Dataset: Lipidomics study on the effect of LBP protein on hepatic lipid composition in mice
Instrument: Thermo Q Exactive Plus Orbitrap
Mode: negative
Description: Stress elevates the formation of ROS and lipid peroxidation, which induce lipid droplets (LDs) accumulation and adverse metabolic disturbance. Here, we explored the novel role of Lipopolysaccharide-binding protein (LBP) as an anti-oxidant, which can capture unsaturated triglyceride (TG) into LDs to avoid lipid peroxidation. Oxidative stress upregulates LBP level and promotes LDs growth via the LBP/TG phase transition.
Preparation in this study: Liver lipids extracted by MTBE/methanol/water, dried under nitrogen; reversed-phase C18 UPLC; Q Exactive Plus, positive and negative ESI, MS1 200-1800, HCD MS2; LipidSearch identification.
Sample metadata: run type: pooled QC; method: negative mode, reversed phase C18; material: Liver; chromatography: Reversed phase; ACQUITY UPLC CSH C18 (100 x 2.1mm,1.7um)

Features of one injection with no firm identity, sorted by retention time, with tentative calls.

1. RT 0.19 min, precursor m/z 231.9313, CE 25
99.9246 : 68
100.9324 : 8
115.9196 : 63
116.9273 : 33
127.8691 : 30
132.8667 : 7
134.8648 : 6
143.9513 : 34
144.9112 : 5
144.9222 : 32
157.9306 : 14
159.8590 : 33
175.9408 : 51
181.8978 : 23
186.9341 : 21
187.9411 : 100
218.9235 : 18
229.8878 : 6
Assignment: Likely inorganic or metal-containing ion. (p = 0.80)

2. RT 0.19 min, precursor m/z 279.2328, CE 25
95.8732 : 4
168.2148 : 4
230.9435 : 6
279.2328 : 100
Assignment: Tentative composition C18H31O2-.

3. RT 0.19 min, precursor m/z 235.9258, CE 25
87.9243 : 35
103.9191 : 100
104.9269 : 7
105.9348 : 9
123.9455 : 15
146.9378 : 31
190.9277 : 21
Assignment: Likely inorganic or metal-containing ion. (p = 0.80)

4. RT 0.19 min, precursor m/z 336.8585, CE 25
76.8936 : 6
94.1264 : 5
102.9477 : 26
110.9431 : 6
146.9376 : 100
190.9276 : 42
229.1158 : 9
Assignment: Likely inorganic or metal-containing ion. (p = 0.80)

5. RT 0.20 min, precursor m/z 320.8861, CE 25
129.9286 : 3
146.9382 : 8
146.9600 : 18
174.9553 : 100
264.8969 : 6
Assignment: Likely inorganic or metal-containing ion. (p = 0.80)

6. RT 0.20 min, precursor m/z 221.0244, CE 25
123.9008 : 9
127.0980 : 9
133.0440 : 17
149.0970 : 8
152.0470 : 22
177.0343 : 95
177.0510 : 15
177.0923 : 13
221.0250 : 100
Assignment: Losses from the precursor: CO2 to 177.0343. Ranked ion formulas (unconfirmed): C6H9N2O5S- (score 0.17, explains 51%).

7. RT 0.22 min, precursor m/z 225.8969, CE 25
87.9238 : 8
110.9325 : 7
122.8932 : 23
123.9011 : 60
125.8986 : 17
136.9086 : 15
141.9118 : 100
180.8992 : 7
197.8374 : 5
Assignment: Likely inorganic or metal-containing ion. (p = 0.80)

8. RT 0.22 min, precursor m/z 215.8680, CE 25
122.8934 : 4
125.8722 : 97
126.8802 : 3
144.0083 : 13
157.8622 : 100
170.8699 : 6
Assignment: Likely inorganic or metal-containing ion. (p = 0.80) The spectrum may be mixed.

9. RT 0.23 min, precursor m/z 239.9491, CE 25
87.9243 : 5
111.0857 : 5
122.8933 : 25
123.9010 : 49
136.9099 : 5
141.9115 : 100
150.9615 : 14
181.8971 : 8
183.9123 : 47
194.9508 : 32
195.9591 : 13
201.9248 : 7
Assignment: Likely inorganic or metal-containing ion. (p = 0.80)

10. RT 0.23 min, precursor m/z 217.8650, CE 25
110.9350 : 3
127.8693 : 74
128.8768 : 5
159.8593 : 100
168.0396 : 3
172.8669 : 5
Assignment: Likely inorganic or metal-containing ion. (p = 0.80)

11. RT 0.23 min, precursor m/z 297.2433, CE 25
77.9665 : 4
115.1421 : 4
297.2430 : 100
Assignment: Tentative composition C18H33O3-. This scan alone may not settle the call.

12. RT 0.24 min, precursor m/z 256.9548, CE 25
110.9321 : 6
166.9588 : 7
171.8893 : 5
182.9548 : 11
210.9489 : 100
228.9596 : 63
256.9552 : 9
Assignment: Likely inorganic or metal-containing ion. (p = 0.80) The spectrum may be mixed.

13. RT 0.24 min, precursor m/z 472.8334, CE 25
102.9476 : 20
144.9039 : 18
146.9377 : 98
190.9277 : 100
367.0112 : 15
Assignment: Likely inorganic or metal-containing ion. This scan alone may not settle the call. (p = 0.78)

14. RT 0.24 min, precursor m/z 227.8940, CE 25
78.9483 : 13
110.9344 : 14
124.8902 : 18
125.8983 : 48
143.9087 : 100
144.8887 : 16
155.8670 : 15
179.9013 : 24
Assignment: Likely inorganic or metal-containing ion. (p = 0.80)

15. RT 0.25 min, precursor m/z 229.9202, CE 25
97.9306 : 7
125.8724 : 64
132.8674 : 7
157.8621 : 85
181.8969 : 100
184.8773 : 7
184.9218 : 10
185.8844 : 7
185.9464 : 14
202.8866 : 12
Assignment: Likely inorganic or metal-containing ion. (p = 0.80) The spectrum may be mixed.

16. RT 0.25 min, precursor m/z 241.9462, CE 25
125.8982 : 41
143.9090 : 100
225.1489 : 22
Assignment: Likely inorganic or metal-containing ion. This scan alone may not settle the call. (p = 0.78)

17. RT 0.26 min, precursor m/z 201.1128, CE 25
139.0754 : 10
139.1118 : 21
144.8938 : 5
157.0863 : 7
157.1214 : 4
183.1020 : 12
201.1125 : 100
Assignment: [M-H]- of C10H18O4; a weak lead is Sebacic acid, O=C(O)CCCCCCCCC(=O)O or something close to it. (p = 0.67).
Structure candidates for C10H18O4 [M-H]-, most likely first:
  Sebacic acid, O=C(O)CCCCCCCCC(=O)O 0.33
  none of these 0.67
Fragment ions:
  201.1125 precursor
  183.1020 C10H15O3- (H2O lost)
  157.0863 C8H13O3- (C2H4O lost)
  139.1118 C9H15O- (CH2O3 lost)
  139.0754 C8H11O2- (C2H6O2 lost)

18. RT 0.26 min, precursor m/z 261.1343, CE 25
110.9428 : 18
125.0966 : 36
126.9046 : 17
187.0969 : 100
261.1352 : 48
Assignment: Tentative composition C12H21O6-. Likely class: Hydroxy acids and derivatives. (p = 0.74).
Fragment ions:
  261.1352 precursor
  187.0969 C9H15O4- (C3H6O2 lost)
  125.0966 C8H13O-

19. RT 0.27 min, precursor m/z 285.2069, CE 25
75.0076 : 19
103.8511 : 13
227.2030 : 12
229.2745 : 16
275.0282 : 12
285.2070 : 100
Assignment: Tentative composition C16H29O4-. This scan alone may not settle the call.

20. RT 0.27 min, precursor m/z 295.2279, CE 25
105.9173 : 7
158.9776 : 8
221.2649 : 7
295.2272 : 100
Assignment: Tentative composition C18H31O3-.

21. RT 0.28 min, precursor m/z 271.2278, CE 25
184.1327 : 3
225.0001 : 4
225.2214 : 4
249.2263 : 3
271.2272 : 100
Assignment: The ion is C16H31O3-.

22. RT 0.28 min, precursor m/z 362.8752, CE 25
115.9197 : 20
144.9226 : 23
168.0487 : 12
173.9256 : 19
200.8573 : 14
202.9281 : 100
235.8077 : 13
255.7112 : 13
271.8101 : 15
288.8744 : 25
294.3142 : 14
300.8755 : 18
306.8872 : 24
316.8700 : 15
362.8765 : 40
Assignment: Likely inorganic or metal-containing ion. (p = 0.80)

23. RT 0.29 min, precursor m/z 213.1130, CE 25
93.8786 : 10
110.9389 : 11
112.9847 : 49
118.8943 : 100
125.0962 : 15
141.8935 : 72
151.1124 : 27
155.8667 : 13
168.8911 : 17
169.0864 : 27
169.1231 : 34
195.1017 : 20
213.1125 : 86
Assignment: Losses from the precursor: CO2 to 169.1231. The spectrum may be mixed.

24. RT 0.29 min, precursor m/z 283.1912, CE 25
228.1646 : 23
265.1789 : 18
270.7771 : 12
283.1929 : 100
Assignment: Tentative composition C16H27O4-. This scan alone may not settle the call. The spectrum may be mixed.

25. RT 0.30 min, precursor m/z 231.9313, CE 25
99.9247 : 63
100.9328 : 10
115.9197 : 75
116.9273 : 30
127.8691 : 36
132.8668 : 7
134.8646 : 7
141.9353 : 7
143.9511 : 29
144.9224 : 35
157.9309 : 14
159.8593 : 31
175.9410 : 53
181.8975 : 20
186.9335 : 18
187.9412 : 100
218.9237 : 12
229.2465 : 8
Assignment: Likely inorganic or metal-containing ion. (p = 0.80)
